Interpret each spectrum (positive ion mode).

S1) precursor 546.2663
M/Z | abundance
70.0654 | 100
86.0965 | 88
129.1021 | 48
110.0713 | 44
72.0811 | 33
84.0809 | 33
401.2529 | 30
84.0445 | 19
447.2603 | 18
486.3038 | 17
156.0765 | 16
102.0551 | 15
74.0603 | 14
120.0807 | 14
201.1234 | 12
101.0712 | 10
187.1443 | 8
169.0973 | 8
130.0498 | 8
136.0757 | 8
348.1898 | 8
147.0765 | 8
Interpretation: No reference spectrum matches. Formula: undetermined. Fragments with one fitting formula: 169.0973 C8H13N2O2+, 156.0765 C6H10N3O2+, 147.0765 C5H11N2O3+, 136.0757 C8H10NO+, 130.0498 C5H8NO3+, 120.0807 C8H10N+, 110.0713 C5H8N3+, 102.0551 C4H8NO2+, 101.0712 C4H9N2O+, 86.0965 C5H12N+, 84.0809 C5H10N+, 84.0445 C4H6NO+, 74.0603 C3H8NO+, 72.0811 C4H10N+, 70.0654 C4H8N+. Possible markers: 110.0713 (histidine immonium), 86.0965 (leucine or isoleucine immonium), 84.0809 (lysine or pipecolate immonium). Retention time: 2.3 min.

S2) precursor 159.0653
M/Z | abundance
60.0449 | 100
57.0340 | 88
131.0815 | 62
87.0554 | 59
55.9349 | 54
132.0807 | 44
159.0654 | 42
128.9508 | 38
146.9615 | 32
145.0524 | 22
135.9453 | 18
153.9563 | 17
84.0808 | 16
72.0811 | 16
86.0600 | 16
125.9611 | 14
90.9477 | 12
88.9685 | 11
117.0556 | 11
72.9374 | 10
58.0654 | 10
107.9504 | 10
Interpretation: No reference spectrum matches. Formula: undetermined. Mass differences fit C2H2O to 117.0556. Fragments with one fitting formula: 87.0554 C3H7N2O+, 86.0600 C4H8NO+, 57.0340 C3H5O+. Retention time: 2.3 min.

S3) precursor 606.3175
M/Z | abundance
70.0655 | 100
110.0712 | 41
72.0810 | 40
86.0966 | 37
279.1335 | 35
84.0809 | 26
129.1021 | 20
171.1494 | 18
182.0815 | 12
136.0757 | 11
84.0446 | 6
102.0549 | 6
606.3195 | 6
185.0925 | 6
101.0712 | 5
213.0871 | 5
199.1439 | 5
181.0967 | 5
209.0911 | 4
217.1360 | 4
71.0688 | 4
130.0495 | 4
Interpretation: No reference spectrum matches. Ranked ion formulas (unconfirmed): C34H44N3O7+ 0.13. Fragments with one fitting formula: 171.1494 C9H19N2O+, 136.0757 C8H10NO+, 110.0712 C5H8N3+, 102.0549 C4H8NO2+, 101.0712 C4H9N2O+, 86.0966 C5H12N+, 84.0809 C5H10N+, 84.0446 C4H6NO+, 72.0810 C4H10N+, 70.0655 C4H8N+. Possible markers: 110.0712 (histidine immonium), 86.0966 (leucine or isoleucine immonium), 84.0809 (lysine or pipecolate immonium). Retention time: 2.4 min.

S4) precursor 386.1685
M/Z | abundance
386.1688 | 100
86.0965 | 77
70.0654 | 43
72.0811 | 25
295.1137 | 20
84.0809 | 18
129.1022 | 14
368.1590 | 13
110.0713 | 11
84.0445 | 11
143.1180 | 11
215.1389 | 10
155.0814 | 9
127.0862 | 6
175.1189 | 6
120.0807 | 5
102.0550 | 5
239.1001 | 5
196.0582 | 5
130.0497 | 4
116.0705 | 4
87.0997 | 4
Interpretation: Tentatively Thr-Pro-Phe, CC(O)C(N)C(=O)N1CCCC1C(=O)NC(Cc1ccccc1)C(=O)O or a related isomer (C18H25N3O5, [M+Na]+). This ion alone may not settle the call. Retention time: 2.4 min.
Peak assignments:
- 70.0654 = C4H8N+
- 72.0811 = C4H10N+
- 84.0445 = C4H6NO+
- 84.0809 = C5H10N+
- 86.0965 = C5H12N+
- 102.0550 = C4H8NO2+
- 110.0713 = C5H8N3+
- 116.0705 = C5H10NO2+
- 120.0807 = C8H10N+
- 127.0862 = C6H11N2O+
- 130.0497 = C5H8NO3+
- 143.1180 = C7H15N2O+
- 155.0814 = C7H11N2O2+
- 196.0582 = C7H11NNaO4+
- 215.1389 = C10H19N2O3+
- 239.1001 = C9H16N2NaO4+
- 295.1137 = C11H18N3NaO5+•
- 368.1590 = C18H23N3NaO4+ loss of H2O
- 386.1688 = C18H25N3NaO5+ precursor

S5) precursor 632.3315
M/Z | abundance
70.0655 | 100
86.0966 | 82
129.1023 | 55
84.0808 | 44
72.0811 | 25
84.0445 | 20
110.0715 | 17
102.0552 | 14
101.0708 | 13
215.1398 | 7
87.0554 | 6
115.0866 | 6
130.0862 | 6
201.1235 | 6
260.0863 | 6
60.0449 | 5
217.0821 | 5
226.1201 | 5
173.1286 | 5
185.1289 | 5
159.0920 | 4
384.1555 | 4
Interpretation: Best ion formula, uncertain: C27H47N6O11+. What was isolated is the M+1 isotope of that ion. Retention time: 2.3 min.

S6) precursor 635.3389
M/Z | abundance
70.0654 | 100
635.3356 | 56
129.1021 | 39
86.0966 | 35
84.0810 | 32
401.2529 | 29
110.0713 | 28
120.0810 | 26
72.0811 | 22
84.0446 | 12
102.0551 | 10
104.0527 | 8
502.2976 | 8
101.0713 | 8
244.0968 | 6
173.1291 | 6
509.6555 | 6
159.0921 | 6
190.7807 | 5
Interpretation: Best ion formula, uncertain: C28H48N6NaO9+. This ion alone may not settle the call. Retention time: 2.3 min.
Peak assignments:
- 70.0654 = C4H8N+
- 72.0811 = C4H10N+
- 84.0446 = C4H6NO+
- 84.0810 = C5H10N+
- 86.0966 = C5H12N+
- 101.0713 = C4H9N2O+
- 102.0551 = C4H8NO2+
- 110.0713 = C5H8N3+
- 120.0810 = C8H10N+
- 159.0921 = C10H11N2+
- 173.1291 = C8H17N2O2+
- 244.0968 = C14H14NO3+
- 502.2976 = C23H45NNaO9+
- 635.3356 = C28H48N6NaO9+ precursor

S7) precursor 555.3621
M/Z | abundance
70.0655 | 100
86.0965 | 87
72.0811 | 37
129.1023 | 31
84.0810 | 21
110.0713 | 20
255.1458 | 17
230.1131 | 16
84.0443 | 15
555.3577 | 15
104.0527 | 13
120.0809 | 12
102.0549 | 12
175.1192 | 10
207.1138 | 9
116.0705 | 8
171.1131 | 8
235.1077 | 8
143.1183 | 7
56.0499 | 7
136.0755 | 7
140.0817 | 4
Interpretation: Best ion formula, uncertain: C25H47N8O6+. Retention time: 2.3 min.
Peak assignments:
- 56.0499 = C3H6N+
- 70.0655 = C4H8N+
- 72.0811 = C4H10N+
- 84.0443 = C4H6NO+
- 84.0810 = C5H10N+
- 86.0965 = C5H12N+
- 102.0549 = C4H8NO2+
- 110.0713 = C5H8N3+
- 116.0705 = C5H10NO2+
- 120.0809 = C8H10N+
- 136.0755 = C8H10NO+
- 140.0817 = C6H10N3O+
- 143.1183 = C7H15N2O+
- 171.1131 = C8H15N2O2+
- 175.1192 = C6H15N4O2+
- 207.1138 = C11H15N2O2+
- 230.1131 = C9H16N3O4+
- 235.1077 = C12H15N2O3+
- 255.1458 = C11H19N4O3+
- 555.3577 = C25H47N8O6+ precursor

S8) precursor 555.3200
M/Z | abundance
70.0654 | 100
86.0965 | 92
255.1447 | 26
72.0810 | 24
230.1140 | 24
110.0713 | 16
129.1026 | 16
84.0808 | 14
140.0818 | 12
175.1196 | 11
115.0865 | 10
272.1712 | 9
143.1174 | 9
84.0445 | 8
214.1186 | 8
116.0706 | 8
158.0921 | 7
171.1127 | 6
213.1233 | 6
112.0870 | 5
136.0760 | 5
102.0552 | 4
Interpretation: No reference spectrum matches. Formula: undetermined. Fragments with one fitting formula: 171.1127 C8H15N2O2+, 158.0921 C6H12N3O2+, 140.0818 C6H10N3O+, 116.0706 C5H10NO2+, 115.0865 C5H11N2O+, 112.0870 C5H10N3+, 110.0713 C5H8N3+, 86.0965 C5H12N+, 84.0808 C5H10N+, 84.0445 C4H6NO+, 72.0810 C4H10N+, 70.0654 C4H8N+. Possible markers: 110.0713 (histidine immonium), 86.0965 (leucine or isoleucine immonium), 70.0654 (proline immonium). Retention time: 2.3 min.

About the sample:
Sample origin: Mus musculus
Mass spectrometer: Q Exactive
Extract: methanol-water (1:1)
Material: duodenum
Method: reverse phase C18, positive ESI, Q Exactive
Project: ABX 3D Mouse Plates 1-16
Keywords: 3DMouse
Accession: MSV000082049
